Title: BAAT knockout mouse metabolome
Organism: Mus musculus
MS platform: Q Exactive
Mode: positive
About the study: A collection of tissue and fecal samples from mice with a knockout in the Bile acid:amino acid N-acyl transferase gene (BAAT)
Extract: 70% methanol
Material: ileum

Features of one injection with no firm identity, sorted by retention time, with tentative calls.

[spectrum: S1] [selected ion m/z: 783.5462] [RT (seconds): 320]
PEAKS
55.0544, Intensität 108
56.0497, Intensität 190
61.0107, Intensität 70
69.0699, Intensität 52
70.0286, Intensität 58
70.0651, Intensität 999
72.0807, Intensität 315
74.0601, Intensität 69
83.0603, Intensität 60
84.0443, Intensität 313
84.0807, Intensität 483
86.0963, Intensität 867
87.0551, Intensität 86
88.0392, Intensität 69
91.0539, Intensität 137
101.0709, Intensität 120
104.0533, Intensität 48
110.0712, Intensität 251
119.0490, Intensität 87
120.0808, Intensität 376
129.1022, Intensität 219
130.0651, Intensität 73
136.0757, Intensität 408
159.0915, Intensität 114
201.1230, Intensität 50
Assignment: Fragments with one fitting formula: 159.0915 C10H11N2+, 136.0757 C8H10NO+, 130.0651 C9H8N+, 129.1022 C6H13N2O+, 120.0808 C8H10N+, 110.0712 C5H8N3+, 101.0709 C4H9N2O+, 91.0539 C7H7+, 88.0392 C3H6NO2+, 87.0551 C3H7N2O+, 86.0963 C5H12N+, 84.0807 C5H10N+, 84.0443 C4H6NO+, 83.0603 C4H7N2+, 74.0601 C3H8NO+, 72.0807 C4H10N+, 70.0651 C4H8N+, 70.0286 C3H4NO+, 69.0699 C5H9+, 56.0497 C3H6N+, 55.0544 C4H7+. Possible markers: 136.0757 (tyrosine immonium), 120.0808 (phenylalanine immonium), 110.0712 (histidine immonium).

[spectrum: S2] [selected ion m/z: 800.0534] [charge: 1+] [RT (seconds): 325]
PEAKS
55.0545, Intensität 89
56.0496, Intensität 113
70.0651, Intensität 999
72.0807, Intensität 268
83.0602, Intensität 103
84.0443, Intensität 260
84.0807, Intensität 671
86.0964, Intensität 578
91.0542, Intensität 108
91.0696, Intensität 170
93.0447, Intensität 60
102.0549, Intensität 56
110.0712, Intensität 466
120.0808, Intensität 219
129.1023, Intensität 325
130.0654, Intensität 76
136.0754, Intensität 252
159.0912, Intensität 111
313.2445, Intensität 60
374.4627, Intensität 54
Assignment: Fragments with one fitting formula: 159.0912 C10H11N2+, 136.0754 C8H10NO+, 130.0654 C9H8N+, 129.1023 C6H13N2O+, 120.0808 C8H10N+, 110.0712 C5H8N3+, 102.0549 C4H8NO2+, 93.0447 C5H5N2+, 91.0542 C7H7+, 86.0964 C5H12N+, 84.0807 C5H10N+, 84.0443 C4H6NO+, 83.0602 C4H7N2+, 72.0807 C4H10N+, 70.0651 C4H8N+, 56.0496 C3H6N+, 55.0545 C4H7+. Possible markers: 136.0754 (tyrosine immonium), 120.0808 (phenylalanine immonium), 110.0712 (histidine immonium).

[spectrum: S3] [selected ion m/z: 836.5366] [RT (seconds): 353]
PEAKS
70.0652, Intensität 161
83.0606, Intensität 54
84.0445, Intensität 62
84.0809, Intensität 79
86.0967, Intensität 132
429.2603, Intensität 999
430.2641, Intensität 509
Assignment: Fragments with one fitting formula: 86.0967 C5H12N+, 84.0809 C5H10N+, 84.0445 C4H6NO+, 83.0606 C4H7N2+, 70.0652 C4H8N+. Possible markers: 70.0652 (proline immonium).
